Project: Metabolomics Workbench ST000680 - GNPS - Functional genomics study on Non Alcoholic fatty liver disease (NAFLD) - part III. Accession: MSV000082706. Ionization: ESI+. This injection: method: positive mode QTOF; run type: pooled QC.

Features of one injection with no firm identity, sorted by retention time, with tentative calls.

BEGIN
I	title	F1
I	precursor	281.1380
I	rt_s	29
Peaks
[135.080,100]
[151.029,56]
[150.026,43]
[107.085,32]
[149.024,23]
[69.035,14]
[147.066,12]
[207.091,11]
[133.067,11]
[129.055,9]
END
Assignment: Losses from the precursor: C6H10O4 to 135.080. Low-mass fragments fit 129.055 C6H9O3+, 107.085 C8H11+. Formula: undetermined. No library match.

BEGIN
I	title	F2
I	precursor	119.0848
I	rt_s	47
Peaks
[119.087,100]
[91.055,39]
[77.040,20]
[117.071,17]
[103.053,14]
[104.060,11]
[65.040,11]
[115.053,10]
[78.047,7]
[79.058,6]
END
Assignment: Tentative composition C9H11+. Possibly formed in the source.

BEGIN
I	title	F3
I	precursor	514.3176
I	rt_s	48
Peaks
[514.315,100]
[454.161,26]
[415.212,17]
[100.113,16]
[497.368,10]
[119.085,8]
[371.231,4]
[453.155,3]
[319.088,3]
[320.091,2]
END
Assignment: Low-mass fragments fit 119.085 C9H11+, 100.113 C6H14N+. Formula: undetermined. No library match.

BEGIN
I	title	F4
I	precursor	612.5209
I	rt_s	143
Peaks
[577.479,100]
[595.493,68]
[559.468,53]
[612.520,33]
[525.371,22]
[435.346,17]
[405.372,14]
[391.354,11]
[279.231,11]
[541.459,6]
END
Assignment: Tentative composition C36H70NO6+. The call may need more than this one scan.

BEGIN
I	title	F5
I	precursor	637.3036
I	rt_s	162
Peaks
[637.305,100] <C33H51O8P2+ (precursor)>
[581.243,56] <C29H43O8P2+ (C4H8 lost)>
[525.180,17] <C25H35O8P2+>
[393.085,5] <C15H23O8P2+>
[337.023,5] <C11H15O8P2+>
[469.116,3] <C21H27O8P2+>
END
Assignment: Tentative composition C33H51O8P2+. Another ion of the same compound would help confirm this. (p = 0.76)

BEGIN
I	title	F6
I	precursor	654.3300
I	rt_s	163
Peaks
[637.304,100] <C33H51O8P2+ (NH3 lost)>
[581.242,36] <C29H43O8P2+ (C4H11N lost)>
[654.332,17] <C33H54NO8P2+ (precursor)>
[525.181,12] <C25H35O8P2+>
[393.087,4]
[337.024,3]
END
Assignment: [M+NH4]+ of C33H50O8P2; best candidate, uncertain: CC(C)(C)c1ccc(OP2(=O)OCC3(CO2)COP(=O)(Oc2ccc(C(C)(C)C)cc2C(C)(C)C)OC3)c(C(C)(C)C)c1. (p = 0.63).
Chance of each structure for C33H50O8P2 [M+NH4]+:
CC(C)(C)c1ccc(OP2(=O)OCC3(CO2)COP(=O)(Oc2ccc(C(C)(C)C)cc2C(C)(C)C)OC3)c(C(C)(C)C)c1 (0.63)
something else (0.37)

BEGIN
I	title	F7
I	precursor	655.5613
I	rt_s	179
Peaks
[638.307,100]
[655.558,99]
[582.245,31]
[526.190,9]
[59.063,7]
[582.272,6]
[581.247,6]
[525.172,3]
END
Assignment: The ion is C38H75N2O6+. Another ion of the same compound would help confirm this. Some main peaks are unassigned, so the spectrum may be mixed.

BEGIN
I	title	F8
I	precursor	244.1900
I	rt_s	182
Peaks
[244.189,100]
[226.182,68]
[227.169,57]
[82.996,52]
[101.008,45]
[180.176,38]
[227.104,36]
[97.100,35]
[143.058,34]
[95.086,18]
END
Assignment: Tentative composition C13H26NO3+.

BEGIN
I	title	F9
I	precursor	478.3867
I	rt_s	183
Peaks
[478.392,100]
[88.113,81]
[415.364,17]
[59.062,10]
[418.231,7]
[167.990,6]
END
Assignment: Tentative composition C29H52NO4+. A better scan would help confirm this.

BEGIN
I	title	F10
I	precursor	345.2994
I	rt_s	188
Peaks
[327.288,100] <C20H39O3+ (H2O lost)>
[345.303,40] <C20H41O4+ (precursor)>
[253.249,18]
[328.078,18]
[253.263,9]
[71.089,6]
[285.171,6]
[57.071,6] <C4H9+>
[328.306,5]
[328.199,5]
END
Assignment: Tentatively the lipid MG 17:0 (C20H40O4, [M+H]+). A better scan would help confirm this. (p = 0.59)

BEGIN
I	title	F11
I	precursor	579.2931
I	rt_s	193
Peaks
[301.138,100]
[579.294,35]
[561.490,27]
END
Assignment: Tentative composition C32H44NaO8+. A better scan would help confirm this.

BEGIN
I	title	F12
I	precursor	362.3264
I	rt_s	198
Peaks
[327.289,100] <C20H39O3+ (H2O + NH3 lost)>
[345.300,68] <C20H41O4+ (NH3 lost)>
[253.250,26]
[362.324,24] <C20H44NO4+ (precursor)>
[271.267,5]
[95.084,3]
[235.243,3]
END
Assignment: Likely the lipid MG 17:0 (C20H40O4, [M+NH4]+). (p = 0.83)

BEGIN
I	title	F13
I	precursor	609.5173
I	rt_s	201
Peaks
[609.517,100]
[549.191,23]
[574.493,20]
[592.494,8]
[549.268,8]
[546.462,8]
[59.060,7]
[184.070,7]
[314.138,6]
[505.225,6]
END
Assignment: Losses from the precursor: NH3 to 592.494. Low-mass fragments fit 59.060 C2H7N2+. Formula: undetermined. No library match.

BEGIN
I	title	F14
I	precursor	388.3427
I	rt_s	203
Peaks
[371.314,100] <C22H43O4+ (NH3 lost)>
[129.054,45] <C6H9O3+>
[259.189,20]
[241.178,17]
[388.345,15] <C22H46NO4+ (precursor)>
[147.065,13] <C6H11O4+>
[111.044,11] <C6H7O2+>
[101.061,8]
[371.237,3]
END
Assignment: [M+NH4]+ of C22H42O4, probably Di(2-ethylhexyl) adipate, CCCCC(CC)COC(=O)CCCCC(=O)OCC(CC)CCCC. Likely class: Fatty Acyls. (p = 0.85).
Chance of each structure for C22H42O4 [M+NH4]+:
Di(2-ethylhexyl) adipate, CCCCC(CC)COC(=O)CCCCC(=O)OCC(CC)CCCC (0.85)
Dioctyl adipate, CCCCCCCCOC(=O)CCCCC(=O)OCCCCCCCC (0.07)
something else (0.08)

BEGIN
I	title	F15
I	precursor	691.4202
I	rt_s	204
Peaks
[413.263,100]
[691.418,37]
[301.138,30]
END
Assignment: The ion is C40H60NaO8+. A better scan would help confirm this.

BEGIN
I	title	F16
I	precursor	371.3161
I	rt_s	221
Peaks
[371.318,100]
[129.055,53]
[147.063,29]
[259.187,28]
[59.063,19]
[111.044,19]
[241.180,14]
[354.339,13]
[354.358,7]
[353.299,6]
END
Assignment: Low-mass fragments fit 129.055 C6H9O3+, 111.044 C6H7O2+. Formula: undetermined. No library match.

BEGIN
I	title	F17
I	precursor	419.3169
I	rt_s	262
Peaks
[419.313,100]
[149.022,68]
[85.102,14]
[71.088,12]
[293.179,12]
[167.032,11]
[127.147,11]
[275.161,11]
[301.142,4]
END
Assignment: Tentative composition C26H43O4+. The call may need more than this one scan.

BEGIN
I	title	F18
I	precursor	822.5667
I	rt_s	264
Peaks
[822.560,100] <C46H81NO9P+ (precursor)>
[804.550,92] <C46H79NO8P+ (H2O lost)>
[184.073,18] <C5H15NO4P+>
END
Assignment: Likely formula C46H80NO9P ([M+H]+, ion C46H81NO9P+). Likely class: Glycerophospholipids. (p = 0.95)

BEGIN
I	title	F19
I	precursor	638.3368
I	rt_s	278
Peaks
[621.309,100] <C33H51O7P2+ (NH3 lost)>
[509.184,25] <C25H35O7P2+>
[638.335,21] <C33H54NO7P2+ (precursor)>
[565.248,20] <C29H43O7P2+ (C4H11N lost)>
[453.121,7] <C21H27O7P2+>
[335.177,6] <C19H28O3P+>
[279.114,4]
[223.051,3]
END
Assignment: Tentative composition C33H54NO7P2+. (p = 0.59).
Chance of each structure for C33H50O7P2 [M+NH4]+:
CC(C)(C)c1ccc(OP2OCC3(CO2)COP(=O)(Oc2ccc(C(C)(C)C)cc2C(C)(C)C)OC3)c(C(C)(C)C)c1 (0.39)
something else (0.61)

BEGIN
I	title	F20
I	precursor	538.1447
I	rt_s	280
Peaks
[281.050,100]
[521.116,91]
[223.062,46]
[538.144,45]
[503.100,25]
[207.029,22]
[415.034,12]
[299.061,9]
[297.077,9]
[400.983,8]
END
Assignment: Reads as siloxane background ion. (p = 0.95)

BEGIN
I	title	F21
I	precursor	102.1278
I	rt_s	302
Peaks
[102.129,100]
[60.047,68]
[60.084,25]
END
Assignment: Tentative composition C6H16N+.

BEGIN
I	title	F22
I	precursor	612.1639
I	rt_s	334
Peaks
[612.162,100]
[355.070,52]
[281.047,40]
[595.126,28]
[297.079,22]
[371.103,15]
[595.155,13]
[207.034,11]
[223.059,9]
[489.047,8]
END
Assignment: Reads as siloxane background ion. (p = 0.95)

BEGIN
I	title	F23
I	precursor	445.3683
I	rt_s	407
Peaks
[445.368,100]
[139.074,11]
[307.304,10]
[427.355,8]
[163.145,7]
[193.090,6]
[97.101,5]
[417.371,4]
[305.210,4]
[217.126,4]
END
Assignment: Tentative composition C29H49O3+.

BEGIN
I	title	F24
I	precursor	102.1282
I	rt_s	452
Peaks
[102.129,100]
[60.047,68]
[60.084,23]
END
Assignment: Tentative composition C6H16N+.

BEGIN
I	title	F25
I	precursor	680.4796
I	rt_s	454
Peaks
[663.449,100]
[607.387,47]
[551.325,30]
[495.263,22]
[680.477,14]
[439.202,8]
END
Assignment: Tentative composition C42H67NO4P+. Another ion of the same compound would help confirm this.

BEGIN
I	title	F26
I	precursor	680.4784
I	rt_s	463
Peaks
[663.452,100] <C42H64O4P+ (NH3 lost)>
[607.390,31] <C38H56O4P+ (C4H11N lost)>
[551.326,21] <C34H48O4P+>
[495.265,18] <C30H40O4P+>
[680.480,15] <C42H67NO4P+ (precursor)>
[439.203,5] <C26H32O4P+>
END
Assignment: [M+NH4]+ of C42H63O4P, probably Tris(2,4-di-tert-butylphenyl)phosphate, CC(C)(C)c1ccc(OP(=O)(Oc2ccc(C(C)(C)C)cc2C(C)(C)C)Oc2ccc(C(C)(C)C)cc2C(C)(C)C)c(C(C)(C)C)c1. Likely class: Organic phosphoric acids and derivatives. (p = 0.73).
Chance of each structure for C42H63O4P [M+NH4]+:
Tris(2,4-di-tert-butylphenyl)phosphate, CC(C)(C)c1ccc(OP(=O)(Oc2ccc(C(C)(C)C)cc2C(C)(C)C)Oc2ccc(C(C)(C)C)cc2C(C)(C)C)c(C(C)(C)C)c1 (0.73)
tris(3,5-ditert-butylphenyl) phosphate, CC(C)(C)c1cc(OP(=O)(Oc2cc(C(C)(C)C)cc(C(C)(C)C)c2)Oc2cc(C(C)(C)C)cc(C(C)(C)C)c2)cc(C(C)(C)C)c1 (0.04)
something else (0.23)

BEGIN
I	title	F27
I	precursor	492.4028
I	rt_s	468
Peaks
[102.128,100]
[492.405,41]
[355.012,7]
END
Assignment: Tentative composition C30H54NO4+. A better scan would help confirm this. (p = 0.78)

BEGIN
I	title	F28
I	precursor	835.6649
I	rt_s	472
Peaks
[835.663,100] <C47H93N2NaO6P+ (precursor)>
[776.590,21] <C44H84NNaO6P+ (C3H9N lost)>
[652.596,12]
END
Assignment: Likely the lipid SM 42:2;O2 (C47H93N2O6P, [M+Na]+). (p = 0.82)

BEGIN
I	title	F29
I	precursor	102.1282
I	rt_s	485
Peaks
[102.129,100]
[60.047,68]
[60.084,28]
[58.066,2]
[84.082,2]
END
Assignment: Tentative composition C6H16N+.

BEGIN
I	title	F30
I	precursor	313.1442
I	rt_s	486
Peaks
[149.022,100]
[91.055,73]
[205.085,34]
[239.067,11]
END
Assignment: The ion is C19H21O4+.

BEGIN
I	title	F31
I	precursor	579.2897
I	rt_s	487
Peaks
[301.139,100] <C16H22NaO4+>
[579.294,17] <C32H44NaO8+ (precursor)>
END
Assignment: Tentative composition C32H44NaO8+. (p = 0.76)

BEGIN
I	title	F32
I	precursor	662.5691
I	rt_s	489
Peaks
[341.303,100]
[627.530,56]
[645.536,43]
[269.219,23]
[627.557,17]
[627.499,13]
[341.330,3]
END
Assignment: Tentative composition C41H76NO5+. A better scan would help confirm this.

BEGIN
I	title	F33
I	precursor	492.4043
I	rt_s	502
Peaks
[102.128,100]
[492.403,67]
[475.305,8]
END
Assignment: Tentative composition C30H54NO4+. (p = 0.81)

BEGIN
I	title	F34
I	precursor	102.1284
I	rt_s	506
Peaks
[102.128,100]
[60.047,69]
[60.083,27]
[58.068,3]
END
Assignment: Tentative composition C6H16N+.
